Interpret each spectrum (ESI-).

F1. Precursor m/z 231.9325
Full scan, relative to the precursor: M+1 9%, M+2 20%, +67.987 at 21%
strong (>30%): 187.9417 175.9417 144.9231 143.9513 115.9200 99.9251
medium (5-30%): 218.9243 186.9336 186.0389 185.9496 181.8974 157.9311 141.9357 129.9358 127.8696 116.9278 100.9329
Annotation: Reads as inorganic or metal-containing ion. Retention 922 s. Energy setting: 25.

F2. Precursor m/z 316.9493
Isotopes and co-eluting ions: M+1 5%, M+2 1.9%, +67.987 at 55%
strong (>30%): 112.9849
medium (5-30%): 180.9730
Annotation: Reads as inorganic or metal-containing ion. Retention 924 s. Energy setting: 25.

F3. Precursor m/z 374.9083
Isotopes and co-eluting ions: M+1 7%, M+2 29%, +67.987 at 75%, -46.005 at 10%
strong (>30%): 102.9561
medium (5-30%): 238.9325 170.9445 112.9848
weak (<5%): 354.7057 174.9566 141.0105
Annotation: Likely salt cluster ion: C5H5O10ClNa5-. Retention 923 s. Energy setting: 25.

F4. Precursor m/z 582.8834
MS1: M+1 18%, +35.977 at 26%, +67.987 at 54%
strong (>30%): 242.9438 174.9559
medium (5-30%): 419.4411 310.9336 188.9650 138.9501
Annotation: Reads as inorganic or metal-containing ion. Retention 924 s. Energy setting: 25.

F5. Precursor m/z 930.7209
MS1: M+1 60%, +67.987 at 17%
strong (>30%): 870.7065 281.2501 [C18H33O2-]
medium (5-30%): 464.8354 381.3741 [C25H49O2-] 367.3375 [C27H43-] 309.7394 267.2339 [C17H31O2-] 142.9034 140.0184 112.9855
Annotation: A weak lead: PC 43:1, C51H100NO8P, [M+HCOO]-. Retention 924 s. Energy setting: 25.

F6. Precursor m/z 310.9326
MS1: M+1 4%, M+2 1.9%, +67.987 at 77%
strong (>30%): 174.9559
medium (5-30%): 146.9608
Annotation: Reads as inorganic or metal-containing ion. Retention 921 s. Energy setting: 25.

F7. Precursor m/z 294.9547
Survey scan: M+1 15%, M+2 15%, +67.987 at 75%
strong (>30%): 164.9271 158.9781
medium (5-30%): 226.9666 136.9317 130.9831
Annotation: Reads as inorganic or metal-containing ion. Retention 923 s. Energy setting: 25.

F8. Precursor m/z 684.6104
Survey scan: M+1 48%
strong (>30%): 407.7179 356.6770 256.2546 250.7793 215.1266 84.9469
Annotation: Reads as inorganic or metal-containing ion. Retention 923 s. Energy setting: 25.

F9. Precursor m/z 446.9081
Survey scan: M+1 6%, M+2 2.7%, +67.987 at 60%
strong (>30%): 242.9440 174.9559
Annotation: Reads as inorganic or metal-containing ion. Retention 920 s. Energy setting: 25.

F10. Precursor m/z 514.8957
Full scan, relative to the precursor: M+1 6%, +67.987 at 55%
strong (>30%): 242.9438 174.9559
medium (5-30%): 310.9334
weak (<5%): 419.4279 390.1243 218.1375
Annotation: Reads as inorganic or metal-containing ion. Retention 920 s. Energy setting: 25.

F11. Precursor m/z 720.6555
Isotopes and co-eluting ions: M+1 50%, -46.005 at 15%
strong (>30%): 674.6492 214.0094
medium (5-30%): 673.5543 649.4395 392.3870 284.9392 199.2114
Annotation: Tentative composition C45H86NO5-. A better scan would help confirm this. Retention 920 s. Energy setting: 25.

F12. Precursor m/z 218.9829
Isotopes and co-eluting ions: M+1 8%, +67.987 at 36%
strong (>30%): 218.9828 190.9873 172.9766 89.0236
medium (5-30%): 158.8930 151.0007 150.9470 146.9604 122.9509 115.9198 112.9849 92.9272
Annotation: Reads as inorganic or metal-containing ion. Retention 924 s. Energy setting: 25.

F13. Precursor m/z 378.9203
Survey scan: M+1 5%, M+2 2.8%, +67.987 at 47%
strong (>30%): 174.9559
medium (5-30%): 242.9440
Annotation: Reads as inorganic or metal-containing ion. Retention 923 s. Energy setting: 25.

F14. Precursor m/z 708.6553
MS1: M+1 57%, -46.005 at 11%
strong (>30%): 662.6492 [C43H84NO3- loss of CH2O2]
medium (5-30%): 419.4013 406.4073 [C27H52NO-] 392.3907 [C26H50NO-] 383.3391 352.9200 271.2118
Annotation: Tentative composition C44H86NO5-. A better scan would help confirm this. Retention 920 s. Energy setting: 25.

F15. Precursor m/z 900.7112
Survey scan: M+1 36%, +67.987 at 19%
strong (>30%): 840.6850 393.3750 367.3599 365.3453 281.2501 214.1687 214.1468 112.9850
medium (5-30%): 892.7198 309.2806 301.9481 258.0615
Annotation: Ion C51H99NO9P-, likely [M+HCOO]- of C50H98NO7P; structure open. Retention 919 s. Energy setting: 25.

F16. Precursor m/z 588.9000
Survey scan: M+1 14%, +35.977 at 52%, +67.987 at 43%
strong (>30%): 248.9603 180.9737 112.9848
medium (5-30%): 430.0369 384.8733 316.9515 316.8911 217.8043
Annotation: Reads as inorganic or metal-containing ion. Retention 925 s. Energy setting: 25.

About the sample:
Organism: Homo sapiens
Acquired on: ABI Sciex 6600 TripleTOF
Sample: strain: PLC/PRF/5 (PLC) hepatocellular carcinoma cell line; genotype: circLARP2 knockout; material: Cultured cells; chromatography: HILIC; ACQUITY UPLC BEH Amide (100 x 2.1mm,1.7um)
Dataset: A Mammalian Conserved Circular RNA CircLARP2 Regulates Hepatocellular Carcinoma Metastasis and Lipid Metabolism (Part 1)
